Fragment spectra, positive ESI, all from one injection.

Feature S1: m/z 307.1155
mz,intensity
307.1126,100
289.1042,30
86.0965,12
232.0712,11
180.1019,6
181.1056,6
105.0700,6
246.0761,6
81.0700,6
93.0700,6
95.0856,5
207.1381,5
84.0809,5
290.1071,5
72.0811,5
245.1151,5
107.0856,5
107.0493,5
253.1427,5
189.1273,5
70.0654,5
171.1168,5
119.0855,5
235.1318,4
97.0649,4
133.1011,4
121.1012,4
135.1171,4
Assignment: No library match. Formula: undetermined. Precursor loses H2O to 289.1042. By mass alone: 171.1168 C13H15+, 135.1171 C10H15+, 119.0855 C9H11+, 107.0856 C8H11+, 105.0700 C8H9+, 95.0856 C7H11+, 93.0700 C7H9+, 86.0965 C5H12N+, 84.0809 C5H10N+, 81.0700 C6H9+, 72.0811 C4H10N+, 70.0654 C4H8N+. Possible markers: 86.0965 (leucine or isoleucine immonium), 84.0809 (lysine or pipecolate immonium), 70.0654 (proline immonium). Retention 2.3 min.

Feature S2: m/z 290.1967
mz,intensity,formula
290.1948,100,C14H28NO5+ precursor
60.0449,98,C2H6NO+
230.1752,72,C12H24NO3+ (C2H4O2 lost)
95.0856,45,C7H11+
81.0701,41,C6H9+
99.0440,37,C5H7O2+
84.0810,32,C5H10N+
213.1646,31,
272.2225,29,
101.0598,28,C5H9O2+
93.0700,26,C7H9+
237.1477,26,C14H21O3+ (2 H2O + NH3 lost)
145.1012,25,C11H13+
217.1221,25,
107.0493,25,C7H7O+
112.0757,24,C6H10NO+
119.0856,24,C9H11+
212.1646,24,C12H22NO2+ (C2H6O3 lost)
100.0757,24,C5H10NO+
272.1871,23,C14H26NO4+ (H2O lost)
67.0547,23,C5H7+
107.0854,23,C8H11+
235.1326,23,
147.1170,23,C11H15+
105.0698,22,C8H9+
219.1374,22,C14H19O2+ (H9NO3 lost)
239.0226,22,
139.1117,22,C9H15O+
Assignment: Tentative composition C14H28NO5+. Retention 2.2 min.

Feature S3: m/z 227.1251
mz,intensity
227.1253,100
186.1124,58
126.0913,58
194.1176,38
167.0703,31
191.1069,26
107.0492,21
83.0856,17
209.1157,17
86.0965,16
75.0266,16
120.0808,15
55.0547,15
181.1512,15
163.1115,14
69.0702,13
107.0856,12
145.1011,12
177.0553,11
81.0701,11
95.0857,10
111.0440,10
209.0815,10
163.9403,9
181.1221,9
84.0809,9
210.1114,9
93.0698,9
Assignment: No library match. Formula: undetermined. Precursor loses H2O to 209.1157. By mass alone: 120.0808 C8H10N+, 86.0965 C5H12N+, 84.0809 C5H10N+, 83.0856 C6H11+, 69.0702 C5H9+, 55.0547 C4H7+. Possible markers: 120.0808 (phenylalanine immonium), 86.0965 (leucine or isoleucine immonium), 84.0809 (lysine or pipecolate immonium). Retention 2.3 min.

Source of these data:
Sample origin: Rattus norvegicus
Mass spectrometer: Q Exactive
Preparation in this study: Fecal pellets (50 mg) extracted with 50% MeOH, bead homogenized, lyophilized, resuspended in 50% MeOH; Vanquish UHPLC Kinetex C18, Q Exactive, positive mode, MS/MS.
Material: feces
Title: ONR RatStudy
MassIVE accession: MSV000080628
